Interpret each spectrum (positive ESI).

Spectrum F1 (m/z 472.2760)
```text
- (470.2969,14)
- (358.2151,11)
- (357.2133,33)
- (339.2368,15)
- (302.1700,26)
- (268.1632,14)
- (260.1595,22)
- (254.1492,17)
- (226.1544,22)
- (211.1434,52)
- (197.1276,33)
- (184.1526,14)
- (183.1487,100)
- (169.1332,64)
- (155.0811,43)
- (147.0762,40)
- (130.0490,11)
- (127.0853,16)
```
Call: C21H38N5O7+; most likely C21H37N5O7 as [M+H]+. No structure assigned. Class: Polypeptides. (p = 0.80). It comes off at 2.7 min.
Fragment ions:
- 127.0853 C6H11N2O+
- 130.0490 C5H8NO3+
- 147.0762 C5H11N2O3+
- 155.0811 C7H11N2O2+
- 169.1332 C9H17N2O+
- 183.1487 C10H19N2O+
- 197.1276 C10H17N2O2+
- 211.1434 C11H19N2O2+
- 226.1544 C11H20N3O2+
- 254.1492 C12H20N3O3+
- 260.1595 C11H22N3O4+
- 268.1632 C13H22N3O3+
- 302.1700 C13H24N3O5+ (loss of C8H14N2O2)
- 357.2133 C16H29N4O5+ (loss of C5H9NO2)

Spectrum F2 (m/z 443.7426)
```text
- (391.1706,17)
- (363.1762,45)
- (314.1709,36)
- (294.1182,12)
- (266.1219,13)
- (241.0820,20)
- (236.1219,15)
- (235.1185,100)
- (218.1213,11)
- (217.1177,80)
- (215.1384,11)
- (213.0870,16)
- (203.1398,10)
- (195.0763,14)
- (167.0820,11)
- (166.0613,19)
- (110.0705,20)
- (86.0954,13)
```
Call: By mass alone: 86.0954 C5H12N+. No confident formula. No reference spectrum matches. It comes off at 2.7 min.

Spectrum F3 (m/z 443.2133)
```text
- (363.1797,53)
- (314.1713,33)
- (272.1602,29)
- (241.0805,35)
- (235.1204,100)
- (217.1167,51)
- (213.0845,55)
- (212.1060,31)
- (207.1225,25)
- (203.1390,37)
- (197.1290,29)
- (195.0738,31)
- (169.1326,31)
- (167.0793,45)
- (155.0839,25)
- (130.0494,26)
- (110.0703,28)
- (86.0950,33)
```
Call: C19H31N4O8+; most likely C19H32N4O9 as [M+H-H2O]+. No structure assigned. A better scan would help confirm this. (p = 0.72). It comes off at 2.7 min.
Fragment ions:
- 86.0950 C5H12N+
- 110.0703 C5H8N3+
- 130.0494 C5H8NO3+
- 155.0839 C12H11+
- 167.0793 C8H11N2O2+
- 169.1326 C9H17N2O+
- 195.0738 C9H11N2O3+
- 197.1290 C10H17N2O2+
- 203.1390 C9H19N2O3+
- 212.1060 C14H14NO+
- 213.0845 C9H13N2O4+
- 217.1167 C9H17N2O4+
- 235.1204 C16H15N2+
- 241.0805 C10H13N2O5+
- 272.1602 C12H22N3O4+ (loss of C7H9NO4)
- 314.1713 C14H24N3O5+ (loss of C5H7NO3)

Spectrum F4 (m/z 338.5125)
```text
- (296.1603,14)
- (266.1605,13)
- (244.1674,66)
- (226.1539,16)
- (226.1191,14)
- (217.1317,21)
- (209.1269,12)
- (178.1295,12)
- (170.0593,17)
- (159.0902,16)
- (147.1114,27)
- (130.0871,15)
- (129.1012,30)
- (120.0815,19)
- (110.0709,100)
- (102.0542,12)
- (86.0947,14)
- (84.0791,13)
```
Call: By mass alone: 102.0542 C4H8NO2+, 86.0947 C5H12N+, 84.0791 C5H10N+. No confident formula. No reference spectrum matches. It comes off at 2.8 min.

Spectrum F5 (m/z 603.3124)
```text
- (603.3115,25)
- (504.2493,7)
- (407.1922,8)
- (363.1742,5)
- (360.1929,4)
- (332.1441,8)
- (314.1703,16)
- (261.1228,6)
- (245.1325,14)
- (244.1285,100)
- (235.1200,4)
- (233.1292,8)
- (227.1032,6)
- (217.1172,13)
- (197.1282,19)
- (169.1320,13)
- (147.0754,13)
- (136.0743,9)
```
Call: [M+H]+ of C29H42N6O8; probably CC(C)C(N)C(=O)N1CCCC1C(=O)NC(Cc1ccc(O)cc1)C(=O)N1CCCC1C(=O)NC(CCC(N)=O)C(=O)O or a near isomer. Class: Polypeptides. (p = 0.78). It comes off at 2.8 min.
Structure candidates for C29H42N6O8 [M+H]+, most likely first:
- CC(C)C(N)C(=O)N1CCCC1C(=O)NC(Cc1ccc(O)cc1)C(=O)N1CCCC1C(=O)NC(CCC(N)=O)C(=O)O 0.78
- not listed 0.22
Fragment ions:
- 136.0743 C8H10NO+
- 147.0754 C5H11N2O3+
- 169.1320 C9H17N2O+
- 197.1282 C10H17N2O2+
- 244.1285 C10H18N3O4+
- 261.1228 C14H17N2O3+
- 314.1703 C14H24N3O5+
- 332.1441 C13H22N3O7+
- 603.3115 C29H43N6O8+ precursor

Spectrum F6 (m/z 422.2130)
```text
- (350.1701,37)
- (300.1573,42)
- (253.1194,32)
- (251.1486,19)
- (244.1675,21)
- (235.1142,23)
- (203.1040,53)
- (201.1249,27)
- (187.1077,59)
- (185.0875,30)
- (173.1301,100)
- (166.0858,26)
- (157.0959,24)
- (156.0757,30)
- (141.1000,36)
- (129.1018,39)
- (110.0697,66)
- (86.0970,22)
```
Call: By mass alone: 86.0970 C5H12N+. No confident formula. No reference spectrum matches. It comes off at 2.8 min.

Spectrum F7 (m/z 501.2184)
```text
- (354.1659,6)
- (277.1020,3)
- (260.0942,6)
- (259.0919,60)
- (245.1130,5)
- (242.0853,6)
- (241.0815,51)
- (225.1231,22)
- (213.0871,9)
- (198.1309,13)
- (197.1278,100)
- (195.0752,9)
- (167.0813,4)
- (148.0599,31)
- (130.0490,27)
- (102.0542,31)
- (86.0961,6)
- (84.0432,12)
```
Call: C21H33N4O10+; most likely C21H32N4O10 as [M+H]+. No structure assigned. Class: Polypeptides. (p = 0.89). It comes off at 2.9 min.
Structure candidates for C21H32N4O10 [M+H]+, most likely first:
- CC(C)CC(NC(=O)C1CCC(=O)N1)C(=O)NC(CCC(=O)O)C(=O)NC(CCC(=O)O)C(=O)O (in silico) 0.08
- CCC(C)C(NC(=O)C1CCC(=O)N1)C(=O)NC(CCC(=O)O)C(=O)NC(CCC(=O)O)C(=O)O (in silico) 0.07
- not listed 0.85
Fragment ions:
- 84.0432 C4H6NO+
- 86.0961 C5H12N+
- 102.0542 C4H8NO2+
- 130.0490 C5H8NO3+
- 148.0599 C5H10NO4+
- 167.0813 C8H11N2O2+
- 195.0752 C9H11N2O3+
- 197.1278 C10H17N2O2+
- 213.0871 C9H13N2O4+
- 225.1231 C11H17N2O3+
- 241.0815 C10H13N2O5+
- 245.1130 C10H17N2O5+
- 259.0919 C10H15N2O6+
- 354.1659 C16H24N3O6+ (loss of C5H9NO4)

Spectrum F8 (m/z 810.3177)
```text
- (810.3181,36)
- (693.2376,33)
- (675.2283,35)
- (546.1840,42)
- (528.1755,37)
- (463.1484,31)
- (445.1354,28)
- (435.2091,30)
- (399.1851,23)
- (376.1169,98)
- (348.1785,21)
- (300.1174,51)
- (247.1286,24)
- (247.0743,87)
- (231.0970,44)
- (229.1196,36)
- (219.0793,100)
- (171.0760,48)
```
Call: Best ion formula, uncertain: C31H52N7O16S+. (p = 0.66). It comes off at 2.9 min.
Structure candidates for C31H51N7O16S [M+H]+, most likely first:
- CSCCC(NC(=O)C(N)CC(=O)O)C(=O)NC(CCC(=O)O)C(=O)NC(CO)C(=O)NC(C(=O)NC(CCC(=O)O)C(=O)NC(C(=O)O)C(C)C)C(C)O (in silico) 0.12
- not listed 0.88
Fragment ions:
- 171.0760 C7H11N2O3+
- 810.3181 C31H52N7O16S+ precursor

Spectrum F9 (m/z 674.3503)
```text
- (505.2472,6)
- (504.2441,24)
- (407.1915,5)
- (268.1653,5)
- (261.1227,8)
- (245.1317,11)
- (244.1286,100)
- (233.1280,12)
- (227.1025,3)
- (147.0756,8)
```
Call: [M+H]+ of C32H47N7O9; a weak lead is CC(N)C(=O)NC(C(=O)N1CCCC1C(=O)NC(Cc1ccc(O)cc1)C(=O)N1CCCC1C(=O)NC(CCC(N)=O)C(=O)O)C(C)C or something close to it. (p = 0.51). It comes off at 2.9 min.
Structure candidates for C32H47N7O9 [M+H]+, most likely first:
- CC(N)C(=O)NC(C(=O)N1CCCC1C(=O)NC(Cc1ccc(O)cc1)C(=O)N1CCCC1C(=O)NC(CCC(N)=O)C(=O)O)C(C)C 0.51
- not listed 0.49
Fragment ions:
- 147.0756 C5H11N2O3+
- 233.1280 C13H17N2O2+
- 261.1227 C14H17N2O3+
- 268.1653 C13H22N3O3+

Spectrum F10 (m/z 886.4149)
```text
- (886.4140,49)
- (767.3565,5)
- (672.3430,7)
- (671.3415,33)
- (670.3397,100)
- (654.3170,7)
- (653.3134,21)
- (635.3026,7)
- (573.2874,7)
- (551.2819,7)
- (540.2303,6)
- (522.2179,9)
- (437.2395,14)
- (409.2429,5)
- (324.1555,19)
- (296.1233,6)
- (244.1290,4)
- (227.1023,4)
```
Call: C37H60N9O16+; most likely C37H59N9O16 as [M+H]+. No structure assigned. (p = 0.80). It comes off at 3.0 min.

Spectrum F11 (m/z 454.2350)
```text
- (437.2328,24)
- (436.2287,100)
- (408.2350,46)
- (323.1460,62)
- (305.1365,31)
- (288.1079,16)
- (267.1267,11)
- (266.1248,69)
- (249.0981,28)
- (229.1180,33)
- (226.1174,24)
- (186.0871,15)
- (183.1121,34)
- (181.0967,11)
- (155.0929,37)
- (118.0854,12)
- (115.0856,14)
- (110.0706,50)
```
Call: By mass alone: 118.0854 C5H12NO2+, 115.0856 C5H11N2O+. No confident formula. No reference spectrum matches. It comes off at 3.1 min.

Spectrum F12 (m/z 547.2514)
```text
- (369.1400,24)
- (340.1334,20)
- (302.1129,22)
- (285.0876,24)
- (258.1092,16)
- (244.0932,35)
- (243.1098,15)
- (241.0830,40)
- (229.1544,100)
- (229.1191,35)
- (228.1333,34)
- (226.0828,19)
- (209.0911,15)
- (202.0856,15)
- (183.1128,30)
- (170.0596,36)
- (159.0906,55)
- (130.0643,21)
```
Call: C25H35N6O8+; most likely C25H34N6O8 as [M+H]+. No structure assigned. Class: Polypeptides. A better scan would help confirm this. (p = 0.93). It comes off at 3.1 min.
Structure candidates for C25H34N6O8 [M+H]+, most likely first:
- CC(C)C(NC(=O)C(CCC(N)=O)NC(=O)C(CC(=O)O)NC(=O)C(N)Cc1c[nH]c2ccccc12)C(=O)O (in silico) 0.19
- not listed 0.81
Fragment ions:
- 130.0643 C9H8N+
- 159.0906 C10H11N2+
- 170.0596 C11H8NO+
- 183.1128 C9H15N2O2+
- 202.0856 C12H12NO2+
- 209.0911 C10H13N2O3+
- 228.1333 C10H18N3O3+
- 229.1544 C11H21N2O3+
- 302.1129 C15H16N3O4+

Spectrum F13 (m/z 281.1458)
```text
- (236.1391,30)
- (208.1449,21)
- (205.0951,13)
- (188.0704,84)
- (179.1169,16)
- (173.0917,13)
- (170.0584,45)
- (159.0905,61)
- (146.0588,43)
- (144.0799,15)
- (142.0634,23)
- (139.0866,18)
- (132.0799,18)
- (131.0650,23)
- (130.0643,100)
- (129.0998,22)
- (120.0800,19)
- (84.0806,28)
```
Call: By mass alone: 84.0806 C5H10N+. No confident formula. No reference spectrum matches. It comes off at 3.1 min.

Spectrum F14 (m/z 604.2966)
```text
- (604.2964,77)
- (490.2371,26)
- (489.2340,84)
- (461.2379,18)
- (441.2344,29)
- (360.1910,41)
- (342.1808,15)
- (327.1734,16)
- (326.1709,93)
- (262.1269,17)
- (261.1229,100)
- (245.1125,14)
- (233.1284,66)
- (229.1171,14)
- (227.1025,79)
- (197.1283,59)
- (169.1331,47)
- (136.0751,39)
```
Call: [M+H]+ of C29H41N5O9; probably beta-casochemotide-1, CC(C)C(NC(=O)C1CCCN1C(=O)C(N)Cc1ccc(O)cc1)C(=O)NC(CCC(=O)O)C(=O)N1CCCC1C(=O)O or a near isomer. Class: Polypeptides. (p = 0.74). It comes off at 3.1 min.
Structure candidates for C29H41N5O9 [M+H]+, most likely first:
- beta-casochemotide-1, CC(C)C(NC(=O)C1CCCN1C(=O)C(N)Cc1ccc(O)cc1)C(=O)NC(CCC(=O)O)C(=O)N1CCCC1C(=O)O 0.74
- not listed 0.26
Fragment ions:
- 136.0751 C8H10NO+
- 169.1331 C9H17N2O+
- 197.1283 C10H17N2O2+
- 227.1025 C10H15N2O4+
- 229.1171 C10H17N2O4+
- 233.1284 C13H17N2O2+
- 245.1125 C10H17N2O5+
- 261.1229 C14H17N2O3+
- 342.1808 C19H24N3O3+
- 489.2340 C24H33N4O7+ (loss of C5H9NO2)
- 604.2964 C29H42N5O9+ precursor

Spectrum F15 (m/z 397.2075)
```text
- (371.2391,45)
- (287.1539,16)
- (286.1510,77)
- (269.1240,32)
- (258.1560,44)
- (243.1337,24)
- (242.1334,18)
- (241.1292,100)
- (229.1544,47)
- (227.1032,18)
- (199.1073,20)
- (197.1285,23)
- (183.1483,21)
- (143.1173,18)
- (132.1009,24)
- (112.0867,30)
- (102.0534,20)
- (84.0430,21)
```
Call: Best ion formula, uncertain: C18H29N4O6+. A better scan would help confirm this. (p = 0.69). It comes off at 3.2 min.
Fragment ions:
- 84.0430 C4H6NO+
- 112.0867 C5H10N3+
- 132.1009 C6H14NO2+
- 143.1173 C7H15N2O+
- 183.1483 C10H19N2O+
- 197.1285 C10H17N2O2+
- 199.1073 C9H15N2O3+ (loss of C9H14N2O3)
- 227.1032 C10H15N2O4+ (loss of C8H14N2O2)
- 229.1544 C11H21N2O3+ (loss of C7H8N2O3)
- 241.1292 C10H17N4O3+ (loss of C8H12O3)
- 269.1240 C11H17N4O4+ (loss of C7H12O2)

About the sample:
Source: Staphylococcus aureus
Mass spectrometer: impact
Strain: LAC
Time: 1.0 h
Method: positive polarity, MS2
Medium: CA-MHB
Data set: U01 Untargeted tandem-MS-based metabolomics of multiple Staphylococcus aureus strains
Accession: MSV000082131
